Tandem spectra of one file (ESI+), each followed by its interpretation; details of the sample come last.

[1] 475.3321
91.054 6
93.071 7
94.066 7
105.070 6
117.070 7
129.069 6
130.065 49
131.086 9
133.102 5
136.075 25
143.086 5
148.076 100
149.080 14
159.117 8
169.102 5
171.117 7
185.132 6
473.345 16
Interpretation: By mass alone: 171.117 C13H15+, 169.102 C13H13+, 159.117 C12H15+, 143.086 C11H11+, 131.086 C10H11+, 130.065 C9H8N+, 117.070 C9H9+, 105.070 C8H9+, 93.071 C7H9+, 91.054 C7H7+. Possible markers: 130.065 (indole methylene). RT = 8.6 min

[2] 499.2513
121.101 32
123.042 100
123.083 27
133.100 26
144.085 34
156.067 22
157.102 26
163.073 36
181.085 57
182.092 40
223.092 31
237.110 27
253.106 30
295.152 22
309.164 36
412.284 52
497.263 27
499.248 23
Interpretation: By mass alone: 157.102 C12H13+, 121.101 C9H13+. RT = 8.9 min

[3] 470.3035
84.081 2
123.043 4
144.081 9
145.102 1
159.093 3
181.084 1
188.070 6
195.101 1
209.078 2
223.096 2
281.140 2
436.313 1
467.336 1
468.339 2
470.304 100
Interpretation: By mass alone: 144.081 C10H10N+, 84.081 C5H10N+. Possible markers: 84.081 (lysine or pipecolate immonium). RT = 8.3 min

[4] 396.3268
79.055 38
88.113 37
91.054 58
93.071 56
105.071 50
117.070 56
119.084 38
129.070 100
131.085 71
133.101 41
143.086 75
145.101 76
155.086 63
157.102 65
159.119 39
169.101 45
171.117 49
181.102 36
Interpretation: Tentative composition C27H42NO+. (p = 0.56). RT = 8.3 min.
Peaks: 79.055 = C6H7+; 88.113 = C5H14N+; 91.054 = C7H7+; 93.071 = C7H9+; 105.071 = C8H9+; 117.070 = C9H9+; 129.070 = C10H9+; 131.085 = C10H11+; 133.101 = C10H13+; 143.086 = C11H11+; 145.101 = C11H13+; 155.086 = C12H11+; 157.102 = C12H13+; 169.101 = C13H13+; 171.117 = C13H15+; 181.102 = C14H13+

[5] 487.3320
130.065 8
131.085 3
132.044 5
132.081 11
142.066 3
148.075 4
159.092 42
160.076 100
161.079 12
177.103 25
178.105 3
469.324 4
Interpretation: A weak lead: FA 22:6 amide of serotonin, C32H42N2O2, [M+H]+. (p = 0.60). RT = 8.5 min.
Peaks: 130.065 = C9H8N+; 132.044 = C8H6NO+; 132.081 = C9H10N+; 159.092 = C10H11N2+; 160.076 = C10H10NO+; 177.103 = C10H13N2O+

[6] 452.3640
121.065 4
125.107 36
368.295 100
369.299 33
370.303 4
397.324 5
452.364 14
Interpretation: Ion C29H46N3O+, likely [M+H]+ of C29H45N3O; structure open. (p = 0.89). RT = 8.4 min.
Peaks: 125.107 = C7H13N2+; 368.295 = C25H38NO+ loss of C4H8N2; 452.364 = C29H46N3O+ (precursor)

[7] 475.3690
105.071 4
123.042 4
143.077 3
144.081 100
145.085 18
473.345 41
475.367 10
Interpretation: Ion C32H47N2O+, likely [M+H]+ of C32H46N2O; structure open. Likely class: Indoles and derivatives. (p = 0.85). RT = 9.2 min.
Peaks: 105.071 = C8H9+; 144.081 = C10H10N+; 475.367 = C32H47N2O+ (precursor)

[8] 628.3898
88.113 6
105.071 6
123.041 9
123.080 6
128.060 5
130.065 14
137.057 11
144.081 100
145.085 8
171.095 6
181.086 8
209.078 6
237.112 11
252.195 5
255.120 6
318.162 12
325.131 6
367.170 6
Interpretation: By mass alone: 144.081 C10H10N+, 130.065 C9H8N+, 105.071 C8H9+. RT = 8.9 min

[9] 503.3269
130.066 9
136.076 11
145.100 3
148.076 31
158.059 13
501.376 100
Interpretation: By mass alone: 136.076 C8H10NO+, 130.066 C9H8N+. RT = 8.5 min

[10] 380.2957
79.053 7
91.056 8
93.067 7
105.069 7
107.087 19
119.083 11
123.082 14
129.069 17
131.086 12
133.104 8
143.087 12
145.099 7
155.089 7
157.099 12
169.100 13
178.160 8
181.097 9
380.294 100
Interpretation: Tentative composition C26H38NO+. Another ion of the same compound would help confirm this. RT = 8.4 min

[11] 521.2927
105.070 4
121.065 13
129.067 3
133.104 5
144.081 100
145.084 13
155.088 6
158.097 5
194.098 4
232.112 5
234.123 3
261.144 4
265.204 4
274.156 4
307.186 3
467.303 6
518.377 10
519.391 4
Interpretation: By mass alone: 144.081 C10H10N+, 121.065 C8H9O+. RT = 8.3 min

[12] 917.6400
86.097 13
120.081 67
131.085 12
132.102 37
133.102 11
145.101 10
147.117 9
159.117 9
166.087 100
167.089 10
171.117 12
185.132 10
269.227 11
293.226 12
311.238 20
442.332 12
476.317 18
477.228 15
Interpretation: By mass alone: 171.117 C13H15+, 159.117 C12H15+, 147.117 C11H15+, 145.101 C11H13+, 133.102 C10H13+, 132.102 C6H14NO2+, 131.085 C10H11+, 120.081 C8H10N+, 86.097 C5H12N+. Possible markers: 120.081 (phenylalanine immonium). RT = 8.5 min

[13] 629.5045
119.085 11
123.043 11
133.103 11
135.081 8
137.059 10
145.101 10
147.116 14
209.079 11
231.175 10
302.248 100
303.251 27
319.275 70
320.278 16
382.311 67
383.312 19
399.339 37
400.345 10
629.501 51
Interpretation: By mass alone: 145.101 C11H13+, 135.081 C9H11O+, 119.085 C9H11+. RT = 9.7 min

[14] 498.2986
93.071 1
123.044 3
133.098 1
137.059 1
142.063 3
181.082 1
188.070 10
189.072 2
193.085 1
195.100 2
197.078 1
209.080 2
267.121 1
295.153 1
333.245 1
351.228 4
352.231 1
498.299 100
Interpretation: A weak lead: FA 22:6 amide of phenylalanine, C31H41NO3, [M+Na]+. Another ion of the same compound would help confirm this. (p = 0.69). RT = 8.5 min.
Peaks: 93.071 = C7H9+; 142.063 = C8H9NNa+; 188.070 = C11H10NO2+; 195.100 = C9H16NaO3+; 498.299 = C31H41NNaO3+ (precursor)

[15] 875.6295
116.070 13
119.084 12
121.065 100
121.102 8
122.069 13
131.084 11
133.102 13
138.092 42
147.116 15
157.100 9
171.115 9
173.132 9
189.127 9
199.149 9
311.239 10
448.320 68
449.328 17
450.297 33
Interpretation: By mass alone: 133.102 C10H13+, 121.102 C9H13+, 121.065 C8H9O+, 116.070 C5H10NO2+. RT = 8.3 min

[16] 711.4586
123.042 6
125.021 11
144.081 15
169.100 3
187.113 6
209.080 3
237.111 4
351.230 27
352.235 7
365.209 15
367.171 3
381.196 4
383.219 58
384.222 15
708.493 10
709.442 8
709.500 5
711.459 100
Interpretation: By mass alone: 144.081 C10H10N+. RT = 9.7 min

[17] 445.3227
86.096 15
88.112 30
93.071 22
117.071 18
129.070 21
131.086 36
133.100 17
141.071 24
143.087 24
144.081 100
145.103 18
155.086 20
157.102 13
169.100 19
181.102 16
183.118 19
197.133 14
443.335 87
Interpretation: Ion C30H41N2O+, likely [M+H]+ of C30H40N2O; structure open. (p = 0.72). RT = 8.6 min.
Peaks: 86.096 = C5H12N+; 88.112 = C5H14N+; 93.071 = C7H9+; 129.070 = C10H9+; 131.086 = C10H11+; 143.087 = C11H11+; 144.081 = C10H10N+; 155.086 = C12H11+; 157.102 = C12H13+; 169.100 = C13H13+; 181.102 = C14H13+; 197.133 = C15H17+

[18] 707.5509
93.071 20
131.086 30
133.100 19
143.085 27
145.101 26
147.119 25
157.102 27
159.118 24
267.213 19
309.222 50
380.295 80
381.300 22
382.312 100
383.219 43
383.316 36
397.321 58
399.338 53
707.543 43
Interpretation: By mass alone: 157.102 C12H13+, 145.101 C11H13+, 143.085 C11H11+, 131.086 C10H11+. RT = 9.5 min

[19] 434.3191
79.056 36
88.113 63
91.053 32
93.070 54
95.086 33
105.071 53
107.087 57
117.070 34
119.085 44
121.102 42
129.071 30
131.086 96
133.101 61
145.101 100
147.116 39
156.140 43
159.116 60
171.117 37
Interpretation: By mass alone: 171.117 C13H15+, 145.101 C11H13+, 133.101 C10H13+, 131.086 C10H11+, 121.102 C9H13+, 117.070 C9H9+, 95.086 C7H11+, 93.070 C7H9+, 88.113 C5H14N+. RT = 9.1 min

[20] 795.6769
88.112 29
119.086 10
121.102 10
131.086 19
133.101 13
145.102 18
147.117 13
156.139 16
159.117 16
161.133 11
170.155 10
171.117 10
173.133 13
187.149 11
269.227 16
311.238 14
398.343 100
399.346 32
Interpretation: Tentative composition C54H87N2O2+. (p = 0.56). RT = 9.1 min.
Peaks: 88.112 = C5H14N+; 119.086 = C9H11+; 121.102 = C9H13+; 131.086 = C10H11+; 133.101 = C10H13+; 145.102 = C11H13+; 147.117 = C11H15+; 156.139 = C9H18NO+; 159.117 = C12H15+; 161.133 = C12H17+; 170.155 = C10H20NO+; 171.117 = C13H15+; 173.133 = C13H17+; 187.149 = C14H19+; 269.227 = C20H29+; 311.238 = C22H31O+; 398.343 = C27H44NO+

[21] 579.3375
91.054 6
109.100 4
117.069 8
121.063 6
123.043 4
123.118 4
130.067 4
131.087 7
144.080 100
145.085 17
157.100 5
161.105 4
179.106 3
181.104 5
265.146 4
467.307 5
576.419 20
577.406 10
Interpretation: By mass alone: 144.080 C10H10N+, 91.054 C7H7+. RT = 8.8 min

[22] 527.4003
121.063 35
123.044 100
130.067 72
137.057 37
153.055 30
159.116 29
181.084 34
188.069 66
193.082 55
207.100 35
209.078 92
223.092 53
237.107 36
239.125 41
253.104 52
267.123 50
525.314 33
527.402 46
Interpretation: By mass alone: 153.055 C8H9O3+. RT = 9.6 min

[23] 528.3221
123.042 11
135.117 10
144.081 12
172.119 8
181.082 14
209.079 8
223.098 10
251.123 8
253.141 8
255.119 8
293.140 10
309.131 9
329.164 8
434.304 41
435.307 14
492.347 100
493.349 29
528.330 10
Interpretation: Neutral losses: HCl to 492.347. By mass alone: 172.119 C6H14N5O+, 144.081 C10H10N+, 135.117 C10H15+. RT = 9.2 min

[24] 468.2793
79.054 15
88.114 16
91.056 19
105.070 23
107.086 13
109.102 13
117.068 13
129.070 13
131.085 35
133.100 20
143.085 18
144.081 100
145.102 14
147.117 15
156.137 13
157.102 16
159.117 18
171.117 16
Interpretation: By mass alone: 171.117 C13H15+, 159.117 C12H15+, 147.117 C11H15+, 145.102 C11H13+, 144.081 C10H10N+, 129.070 C10H9+, 109.102 C8H13+, 107.086 C8H11+, 105.070 C8H9+, 79.054 C6H7+. RT = 9.0 min

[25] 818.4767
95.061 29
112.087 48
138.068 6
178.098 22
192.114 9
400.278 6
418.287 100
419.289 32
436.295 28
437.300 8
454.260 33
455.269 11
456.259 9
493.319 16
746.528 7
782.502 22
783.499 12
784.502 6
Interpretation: Neutral losses: HCl to 782.502. By mass alone: 112.087 C5H10N3+, 95.061 C5H7N2+. RT = 8.7 min

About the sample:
Instrument: maXis
Study design: Crude synthetic mixtures of N-acyl amides, made with fatty acids of different chain lengths and unsaturation, were analysed by LC-MS/MS. The spectra serve as reference standards for reverse metabolomics searches of public datasets. There is no biological comparison.
Sample: material: synthetic N-acyl amide mixture from C22:6 fatty acid; run type: standard; method: LC-MS/MS positive mode, maXis Q-ToF
Study: Synthetic mixtures of acyl amides
MassIVE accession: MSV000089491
